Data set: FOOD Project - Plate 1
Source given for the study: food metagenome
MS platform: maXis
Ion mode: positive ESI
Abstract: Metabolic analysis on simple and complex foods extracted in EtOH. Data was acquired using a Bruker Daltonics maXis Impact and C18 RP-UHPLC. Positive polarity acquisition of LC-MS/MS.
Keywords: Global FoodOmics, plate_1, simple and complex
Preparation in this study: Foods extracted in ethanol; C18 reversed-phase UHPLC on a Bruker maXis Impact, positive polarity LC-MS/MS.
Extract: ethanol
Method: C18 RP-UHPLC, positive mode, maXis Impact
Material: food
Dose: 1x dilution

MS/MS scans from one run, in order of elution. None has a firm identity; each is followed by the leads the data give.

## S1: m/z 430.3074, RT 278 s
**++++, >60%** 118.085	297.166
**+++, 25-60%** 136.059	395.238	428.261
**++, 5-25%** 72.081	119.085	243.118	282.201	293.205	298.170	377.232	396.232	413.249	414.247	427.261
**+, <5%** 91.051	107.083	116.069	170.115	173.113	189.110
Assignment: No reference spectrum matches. No formula scored well. Low-mass fragments fit 119.085 C9H11+, 72.081 C4H10N+.

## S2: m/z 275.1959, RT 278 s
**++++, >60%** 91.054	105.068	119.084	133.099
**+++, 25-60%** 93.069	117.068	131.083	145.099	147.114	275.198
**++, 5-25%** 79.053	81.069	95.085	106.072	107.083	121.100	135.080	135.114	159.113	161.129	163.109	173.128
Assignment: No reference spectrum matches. No formula scored well.

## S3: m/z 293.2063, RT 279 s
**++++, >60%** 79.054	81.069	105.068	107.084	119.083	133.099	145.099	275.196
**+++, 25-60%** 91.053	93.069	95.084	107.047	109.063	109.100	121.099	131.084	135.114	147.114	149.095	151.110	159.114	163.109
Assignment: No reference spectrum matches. No formula scored well. Losses from the precursor: H2O to 275.196. Low-mass fragments fit 81.069 C6H9+, 79.054 C6H7+.

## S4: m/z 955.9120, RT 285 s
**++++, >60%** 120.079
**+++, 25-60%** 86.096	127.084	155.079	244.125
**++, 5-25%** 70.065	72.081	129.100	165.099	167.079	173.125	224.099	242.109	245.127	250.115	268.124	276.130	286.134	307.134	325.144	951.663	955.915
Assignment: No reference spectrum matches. No formula scored well. Low-mass fragments fit 86.096 C5H12N+, 72.081 C4H10N+, 70.065 C4H8N+. Often a marker: 86.096 (leucine or isoleucine immonium), 70.065 (proline immonium); isomers are possible.

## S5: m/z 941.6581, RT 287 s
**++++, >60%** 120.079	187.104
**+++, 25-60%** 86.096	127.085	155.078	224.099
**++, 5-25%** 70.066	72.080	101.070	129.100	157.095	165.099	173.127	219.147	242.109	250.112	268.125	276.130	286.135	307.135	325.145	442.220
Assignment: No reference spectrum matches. No formula scored well. Low-mass fragments fit 101.070 C4H9N2O+, 86.096 C5H12N+, 72.080 C4H10N+, 70.066 C4H8N+. Often a marker: 86.096 (leucine or isoleucine immonium), 70.066 (proline immonium); isomers are possible.

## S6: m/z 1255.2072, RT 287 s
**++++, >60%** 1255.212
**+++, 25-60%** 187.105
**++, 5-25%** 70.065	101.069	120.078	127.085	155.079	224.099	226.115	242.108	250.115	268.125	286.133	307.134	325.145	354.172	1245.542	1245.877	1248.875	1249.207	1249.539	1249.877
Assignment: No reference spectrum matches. No formula scored well. Low-mass fragments fit 70.065 C4H8N+. Often a marker: 70.065 (proline immonium); isomers are possible.

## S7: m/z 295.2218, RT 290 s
**++++, >60%** 151.109 [C8H16NaO+]
**+++, 25-60%** 79.054 [C6H7+]	81.069 [C6H9+]	91.053	93.069	95.084 [C7H11+]	105.068	107.084	109.099	119.083	121.099	125.094 [C6H14NaO+]	133.099	135.114	147.114	163.109 [C9H16NaO+]	165.125 [C9H18NaO+]	277.211
**++, 5-25%** 95.048 [C6H7O+]	97.100	161.129	179.139 [C10H20NaO+]
Assignment: Best ion formula, uncertain: C16H32NaO3+. Another ion of the same compound would help confirm this.

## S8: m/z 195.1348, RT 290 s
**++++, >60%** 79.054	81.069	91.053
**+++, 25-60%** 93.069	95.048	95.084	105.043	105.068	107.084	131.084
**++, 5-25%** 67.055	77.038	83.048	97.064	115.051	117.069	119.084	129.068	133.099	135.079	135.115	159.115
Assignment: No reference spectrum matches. Tentative formulas, best first: C7H19N2O4+, score 0.14. Losses from the precursor: C2H4O2 to 135.115.

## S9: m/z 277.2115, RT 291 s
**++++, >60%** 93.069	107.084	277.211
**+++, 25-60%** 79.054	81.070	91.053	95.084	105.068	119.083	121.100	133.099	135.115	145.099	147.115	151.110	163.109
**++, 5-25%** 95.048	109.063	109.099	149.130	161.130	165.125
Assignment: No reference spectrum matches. No formula scored well. Low-mass fragments fit 81.070 C6H9+.

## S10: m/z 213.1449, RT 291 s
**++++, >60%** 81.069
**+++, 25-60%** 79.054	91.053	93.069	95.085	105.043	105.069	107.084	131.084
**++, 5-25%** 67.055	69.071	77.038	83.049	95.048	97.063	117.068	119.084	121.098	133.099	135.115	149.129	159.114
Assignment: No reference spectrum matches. No formula scored well. Losses from the precursor: 3 H2O to 159.114, CH2O2 + H2O to 149.129. Low-mass fragments fit 69.071 C5H9+.

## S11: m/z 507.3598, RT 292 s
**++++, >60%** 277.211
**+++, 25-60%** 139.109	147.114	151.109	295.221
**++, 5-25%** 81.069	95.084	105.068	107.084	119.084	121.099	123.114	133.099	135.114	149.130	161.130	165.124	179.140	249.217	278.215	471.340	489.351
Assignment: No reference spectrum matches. No formula scored well. Losses from the precursor: H2O to 489.351, 2 H2O to 471.340.

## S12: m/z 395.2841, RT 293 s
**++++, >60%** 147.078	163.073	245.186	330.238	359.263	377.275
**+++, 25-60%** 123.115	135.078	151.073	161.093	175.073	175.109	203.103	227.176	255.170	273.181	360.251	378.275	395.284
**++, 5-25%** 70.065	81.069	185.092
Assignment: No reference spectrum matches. No formula scored well. Losses from the precursor: H2O to 377.275, 2 H2O to 359.263. Low-mass fragments fit 70.065 C4H8N+. Often a marker: 70.065 (proline immonium); isomers are possible.

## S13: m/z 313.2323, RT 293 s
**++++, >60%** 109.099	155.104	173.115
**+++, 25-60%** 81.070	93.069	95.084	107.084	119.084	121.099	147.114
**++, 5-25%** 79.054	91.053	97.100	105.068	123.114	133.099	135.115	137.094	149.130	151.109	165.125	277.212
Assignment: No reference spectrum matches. No formula scored well. Losses from the precursor: 2 H2O to 277.212. Low-mass fragments fit 97.100 C7H13+, 81.070 C6H9+, 79.054 C6H7+.

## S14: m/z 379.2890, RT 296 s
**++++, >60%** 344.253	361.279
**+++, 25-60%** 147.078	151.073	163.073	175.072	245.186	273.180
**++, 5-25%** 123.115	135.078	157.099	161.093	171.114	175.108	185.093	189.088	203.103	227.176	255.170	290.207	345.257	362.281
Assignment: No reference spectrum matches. No formula scored well. Losses from the precursor: H2O to 361.279, H2O + NH3 to 344.253.

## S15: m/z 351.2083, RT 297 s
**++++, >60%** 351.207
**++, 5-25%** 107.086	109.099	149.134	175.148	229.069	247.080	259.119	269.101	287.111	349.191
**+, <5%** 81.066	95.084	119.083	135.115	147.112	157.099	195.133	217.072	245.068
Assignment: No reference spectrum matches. No formula scored well. Low-mass fragments fit 149.134 C11H17+, 147.112 C6H15N2O2+, 107.086 C8H11+.
